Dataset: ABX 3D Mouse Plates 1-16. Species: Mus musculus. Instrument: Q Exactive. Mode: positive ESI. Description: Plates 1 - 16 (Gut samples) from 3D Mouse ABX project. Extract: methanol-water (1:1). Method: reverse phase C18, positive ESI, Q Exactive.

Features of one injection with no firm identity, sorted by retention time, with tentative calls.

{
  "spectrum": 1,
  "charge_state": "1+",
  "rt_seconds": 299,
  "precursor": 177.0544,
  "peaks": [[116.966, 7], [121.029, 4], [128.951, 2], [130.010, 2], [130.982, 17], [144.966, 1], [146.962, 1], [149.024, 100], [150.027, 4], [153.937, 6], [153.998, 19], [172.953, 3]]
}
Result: Tentatively Monoethyl phthalate, CCOC(=O)c1ccccc1C(=O)O (C10H10O4, [M+H-H2O]+).
Structure candidates for C10H10O4 [M+H-H2O]+, most likely first: 0.59 Monoethyl phthalate, CCOC(=O)c1ccccc1C(=O)O; 0.41 other
Annotated peaks: m/z 149.024 C8H5O3+ (loss of C2H4)

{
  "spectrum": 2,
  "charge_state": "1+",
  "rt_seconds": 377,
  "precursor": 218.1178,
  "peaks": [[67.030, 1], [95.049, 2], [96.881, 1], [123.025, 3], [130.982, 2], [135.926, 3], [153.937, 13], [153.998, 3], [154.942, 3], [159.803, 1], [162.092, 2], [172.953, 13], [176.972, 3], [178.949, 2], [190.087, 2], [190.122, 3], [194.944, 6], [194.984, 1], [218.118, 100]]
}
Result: Precursor loses C2H4 to 190.087. No formula scored well. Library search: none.

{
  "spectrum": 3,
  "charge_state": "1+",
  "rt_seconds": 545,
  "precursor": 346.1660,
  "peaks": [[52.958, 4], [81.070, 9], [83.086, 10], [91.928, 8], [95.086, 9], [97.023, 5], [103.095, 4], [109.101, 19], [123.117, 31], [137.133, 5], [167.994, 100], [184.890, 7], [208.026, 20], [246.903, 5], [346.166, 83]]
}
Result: Ion formula probably C19H24NO5+. The call may need more than this one scan.
Annotated peaks: m/z 81.070 C6H9+; m/z 83.086 C6H11+; m/z 95.086 C7H11+; m/z 109.101 C8H13+; m/z 123.117 C9H15+; m/z 137.133 C10H17+; m/z 346.166 C19H24NO5+ (precursor)

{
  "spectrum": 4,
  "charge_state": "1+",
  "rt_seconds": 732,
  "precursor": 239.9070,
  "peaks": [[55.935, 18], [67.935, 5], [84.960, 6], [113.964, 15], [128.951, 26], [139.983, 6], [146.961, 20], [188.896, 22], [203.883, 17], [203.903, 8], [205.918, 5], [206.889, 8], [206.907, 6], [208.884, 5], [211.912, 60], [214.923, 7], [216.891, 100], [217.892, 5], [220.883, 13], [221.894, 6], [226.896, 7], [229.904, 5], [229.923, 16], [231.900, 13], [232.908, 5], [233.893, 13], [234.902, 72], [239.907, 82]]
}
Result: Reads as inorganic or metal-containing ion.

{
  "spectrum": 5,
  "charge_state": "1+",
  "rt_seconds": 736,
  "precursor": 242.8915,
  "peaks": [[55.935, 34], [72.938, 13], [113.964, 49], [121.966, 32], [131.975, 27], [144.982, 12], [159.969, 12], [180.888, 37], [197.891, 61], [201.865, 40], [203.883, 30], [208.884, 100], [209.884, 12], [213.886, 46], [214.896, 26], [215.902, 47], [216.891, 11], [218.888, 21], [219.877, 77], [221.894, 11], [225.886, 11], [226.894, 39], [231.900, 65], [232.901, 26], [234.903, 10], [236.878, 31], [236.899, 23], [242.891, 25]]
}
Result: Reads as inorganic or metal-containing ion.
